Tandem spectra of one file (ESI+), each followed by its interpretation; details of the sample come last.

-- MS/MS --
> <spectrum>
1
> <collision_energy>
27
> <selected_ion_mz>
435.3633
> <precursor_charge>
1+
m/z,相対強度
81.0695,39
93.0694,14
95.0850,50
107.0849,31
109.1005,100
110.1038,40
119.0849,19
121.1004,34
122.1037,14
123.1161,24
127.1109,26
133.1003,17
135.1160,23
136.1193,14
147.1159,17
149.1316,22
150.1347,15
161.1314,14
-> C27H48NO3+; most likely C27H44O3 as [M+NH4]+. No structure assigned. What was isolated is the M+1 isotope of that ion. (p = 0.81). Observed at 7.6 min.

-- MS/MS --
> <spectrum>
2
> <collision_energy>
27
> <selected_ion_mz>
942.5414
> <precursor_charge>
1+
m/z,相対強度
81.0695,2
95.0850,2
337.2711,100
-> Tentative composition C45H86NO15P2+. This ion alone may not settle the call. (p = 0.84). Observed at 7.7 min.
Peak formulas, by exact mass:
  337.2711 = C21H37O3+

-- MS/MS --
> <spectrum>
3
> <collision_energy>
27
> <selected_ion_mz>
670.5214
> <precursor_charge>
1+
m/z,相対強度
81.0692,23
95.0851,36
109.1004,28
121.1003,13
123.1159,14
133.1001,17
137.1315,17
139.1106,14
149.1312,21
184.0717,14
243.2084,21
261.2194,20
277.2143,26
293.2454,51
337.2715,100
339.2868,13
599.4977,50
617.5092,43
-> C38H72NO8+; most likely C38H68O8 as [M+NH4]+. No structure assigned. This scan alone may not settle the call. (p = 0.72). Observed at 7.7 min.
Peak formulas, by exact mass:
  81.0692 = C6H9+
  95.0851 = C7H11+
  109.1004 = C8H13+
  121.1003 = C9H13+
  123.1159 = C9H15+
  133.1001 = C10H13+
  137.1315 = C10H17+
  139.1106 = C9H15O+
  149.1312 = C11H17+
  243.2084 = C18H27+
  261.2194 = C18H29O+
  277.2143 = C18H29O2+
  293.2454 = C19H33O2+
  337.2715 = C21H37O3+
  339.2868 = C21H39O3+

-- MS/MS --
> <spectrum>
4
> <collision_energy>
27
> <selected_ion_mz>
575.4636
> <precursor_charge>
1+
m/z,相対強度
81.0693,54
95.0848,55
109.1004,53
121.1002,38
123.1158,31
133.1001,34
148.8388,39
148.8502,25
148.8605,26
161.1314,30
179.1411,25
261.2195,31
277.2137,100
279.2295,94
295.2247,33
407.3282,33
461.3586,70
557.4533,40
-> Tentative composition C36H63O5+. (p = 0.69). Observed at 7.7 min.
Peak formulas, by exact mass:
  81.0693 = C6H9+
  95.0848 = C7H11+
  109.1004 = C8H13+
  121.1002 = C9H13+
  123.1158 = C9H15+
  133.1001 = C10H13+
  161.1314 = C12H17+
  179.1411 = C12H19O+
  261.2195 = C18H29O+
  277.2137 = C18H29O2+
  279.2295 = C18H31O2+
  295.2247 = C18H31O3+
  461.3586 = C29H49O4+
  557.4533 = C36H61O4+ (loss of H2O)

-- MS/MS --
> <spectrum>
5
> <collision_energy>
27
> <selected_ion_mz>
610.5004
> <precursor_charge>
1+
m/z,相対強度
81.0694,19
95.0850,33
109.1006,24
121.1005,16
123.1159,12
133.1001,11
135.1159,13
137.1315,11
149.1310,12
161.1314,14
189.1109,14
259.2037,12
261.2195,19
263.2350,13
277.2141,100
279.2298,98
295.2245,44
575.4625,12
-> C36H68NO6+; most likely C36H64O6 as [M+NH4]+. No structure assigned. (p = 0.73). Observed at 7.7 min.
Peak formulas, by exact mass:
  81.0694 = C6H9+
  95.0850 = C7H11+
  109.1006 = C8H13+
  121.1005 = C9H13+
  123.1159 = C9H15+
  133.1001 = C10H13+
  135.1159 = C10H15+
  137.1315 = C10H17+
  149.1310 = C11H17+
  161.1314 = C12H17+
  189.1109 = C9H17O4+
  259.2037 = C18H27O+
  261.2195 = C18H29O+
  263.2350 = C18H31O+
  277.2141 = C18H29O2+
  279.2298 = C18H31O2+
  295.2245 = C18H31O3+
  575.4625 = C36H63O5+ (loss of H2O + NH3)

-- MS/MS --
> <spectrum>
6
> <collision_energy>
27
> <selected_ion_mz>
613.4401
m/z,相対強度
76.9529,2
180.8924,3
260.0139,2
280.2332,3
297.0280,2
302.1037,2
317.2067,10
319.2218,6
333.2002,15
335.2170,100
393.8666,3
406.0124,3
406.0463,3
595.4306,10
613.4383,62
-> Tentative composition C36H62NaO6+. This ion alone may not settle the call. (p = 0.60). Observed at 7.7 min.
Peak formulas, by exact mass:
  319.2218 = C18H32NaO3+
  333.2002 = C18H30NaO4+
  595.4306 = C36H60NaO5+ (loss of H2O)
  613.4383 = C36H62NaO6+ (precursor)

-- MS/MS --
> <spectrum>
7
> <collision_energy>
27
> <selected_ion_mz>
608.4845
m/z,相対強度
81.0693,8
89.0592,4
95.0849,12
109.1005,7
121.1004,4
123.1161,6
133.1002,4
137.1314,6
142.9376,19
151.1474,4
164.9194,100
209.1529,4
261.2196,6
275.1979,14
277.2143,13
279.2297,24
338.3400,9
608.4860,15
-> Tentative composition C36H66NO6+. This scan alone may not settle the call. Much of the strong signal is not assigned to this ion. Observed at 7.7 min.

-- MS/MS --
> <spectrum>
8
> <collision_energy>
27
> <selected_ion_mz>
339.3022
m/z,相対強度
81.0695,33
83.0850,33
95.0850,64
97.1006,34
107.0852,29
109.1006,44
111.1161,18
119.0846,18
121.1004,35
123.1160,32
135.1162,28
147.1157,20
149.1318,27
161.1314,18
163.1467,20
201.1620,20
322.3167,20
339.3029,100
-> Tentative composition C25H39+. (p = 0.58) The spectrum may be mixed. Observed at 7.7 min.
Peak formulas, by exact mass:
  81.0695 = C6H9+
  83.0850 = C6H11+
  95.0850 = C7H11+
  97.1006 = C7H13+
  107.0852 = C8H11+
  109.1006 = C8H13+
  111.1161 = C8H15+
  119.0846 = C9H11+
  121.1004 = C9H13+
  123.1160 = C9H15+
  135.1162 = C10H15+
  147.1157 = C11H15+
  149.1318 = C11H17+
  161.1314 = C12H17+
  163.1467 = C12H19+
  201.1620 = C15H21+
  339.3029 = C25H39+ (precursor)
Candidates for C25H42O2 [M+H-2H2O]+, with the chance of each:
  0.11 CC(=CCCC(C)C1CCC2(C)CC3(O)C(C)CCC3C(C)=CCC12)CO
  0.04 CC(=CCCC(C)C1(O)CCC(C)=CCC=C(C)CCC=C(C)CC1)CO
  0.85 none of these

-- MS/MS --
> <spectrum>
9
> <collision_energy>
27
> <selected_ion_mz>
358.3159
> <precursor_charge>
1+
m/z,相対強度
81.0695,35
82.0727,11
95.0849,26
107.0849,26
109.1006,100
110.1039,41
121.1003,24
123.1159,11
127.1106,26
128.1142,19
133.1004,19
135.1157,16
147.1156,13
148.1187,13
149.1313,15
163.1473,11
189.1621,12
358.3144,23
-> Tentative composition C25H41O+. What was isolated is the M+1 isotope of that ion. (p = 0.68). Observed at 7.7 min.

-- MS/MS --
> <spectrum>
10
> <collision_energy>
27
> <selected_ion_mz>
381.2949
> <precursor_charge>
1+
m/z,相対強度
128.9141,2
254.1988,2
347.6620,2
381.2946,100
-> Tentative composition C21H42NaO4+. This ion alone may not settle the call. Observed at 7.7 min.

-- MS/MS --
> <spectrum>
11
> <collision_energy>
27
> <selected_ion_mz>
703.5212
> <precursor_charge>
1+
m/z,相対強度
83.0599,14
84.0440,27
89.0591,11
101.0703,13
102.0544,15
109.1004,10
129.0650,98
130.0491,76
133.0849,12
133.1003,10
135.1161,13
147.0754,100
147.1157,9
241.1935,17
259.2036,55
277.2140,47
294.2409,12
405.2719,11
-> Low-mass fragments fit 147.1157 C11H15+, 135.1161 C10H15+, 133.1003 C10H13+, 130.0491 C5H8NO3+, 109.1004 C8H13+, 102.0544 C4H8NO2+, 101.0703 C4H9N2O+, 89.0591 C4H9O2+, 84.0440 C4H6NO+, 83.0599 C4H7N2+. Observed at 7.7 min.

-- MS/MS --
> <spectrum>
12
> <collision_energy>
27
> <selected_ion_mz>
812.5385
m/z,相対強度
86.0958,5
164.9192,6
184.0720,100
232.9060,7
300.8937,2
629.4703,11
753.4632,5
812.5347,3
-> Tentatively CCCCCC=CCC1OC1CCCCCCCC(=O)OC(COC(=O)CCCCCCCCc1oc(CCC)c(C)c1C)COP(=O)([O-])OCC[N+](C)(C)C or a related isomer (C44H78NO10P, [M+H]+). Class: Glycerophospholipids. (p = 0.50). Observed at 7.7 min.
Peak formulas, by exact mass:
  86.0958 = C5H12N+
  184.0720 = C5H15NO4P+
  753.4632 = C41H70O10P+ (loss of C3H9N)
  812.5347 = C44H79NO10P+ (precursor)

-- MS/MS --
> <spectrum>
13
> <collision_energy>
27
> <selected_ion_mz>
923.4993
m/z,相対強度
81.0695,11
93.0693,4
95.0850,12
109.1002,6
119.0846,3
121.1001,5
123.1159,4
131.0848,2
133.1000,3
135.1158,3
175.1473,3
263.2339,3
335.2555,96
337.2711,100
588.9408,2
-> C45H81O15P2+; most likely C45H80O15P2 as [M+H]+. No structure assigned. Class: Glycerophospholipids. (p = 0.81). Observed at 7.7 min.
Peak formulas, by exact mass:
  81.0695 = C6H9+
  95.0850 = C7H11+
  109.1002 = C8H13+
  121.1001 = C9H13+
  335.2555 = C21H35O3+
  337.2711 = C21H37O3+
Candidates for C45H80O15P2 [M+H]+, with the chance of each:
  0.30 CCC=CC=CC=CCCCCCCCCCC(=O)OCC(O)COP(=O)(O)OCC(O)COP(=O)(O)OCC(O)COC(=O)CCCCCCCCC=CC=CCCCCC
  0.70 none of these

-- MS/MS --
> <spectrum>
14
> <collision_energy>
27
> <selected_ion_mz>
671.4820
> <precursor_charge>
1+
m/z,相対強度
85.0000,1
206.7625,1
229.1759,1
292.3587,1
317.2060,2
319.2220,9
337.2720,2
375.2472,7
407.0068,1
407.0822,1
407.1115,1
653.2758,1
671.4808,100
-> Tentative composition C39H68NaO7+. Observed at 7.7 min.
Peak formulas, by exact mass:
  317.2060 = C18H30NaO3+
  319.2220 = C18H32NaO3+
  375.2472 = C21H36NaO4+
  671.4808 = C39H68NaO7+ (precursor)

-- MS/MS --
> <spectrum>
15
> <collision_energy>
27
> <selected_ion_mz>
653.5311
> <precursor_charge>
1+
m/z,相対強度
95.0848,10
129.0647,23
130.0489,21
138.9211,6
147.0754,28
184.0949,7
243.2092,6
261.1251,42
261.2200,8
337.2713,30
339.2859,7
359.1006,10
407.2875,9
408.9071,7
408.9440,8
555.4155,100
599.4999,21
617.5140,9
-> Tentative composition C39H73O7+. This scan alone may not settle the call. Much of the strong signal is not assigned to this ion. Observed at 7.7 min.

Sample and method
Source: Helicoverpa armigera
Mass spectrometer: Thermo Fusion Tribrid Orbitrap
Medium: artificial diet
Method: positive mode
Material: whole larvae
Treatment: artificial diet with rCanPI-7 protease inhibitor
Time: early response (0.5-6 h)
This injection: sample source: Early
Project: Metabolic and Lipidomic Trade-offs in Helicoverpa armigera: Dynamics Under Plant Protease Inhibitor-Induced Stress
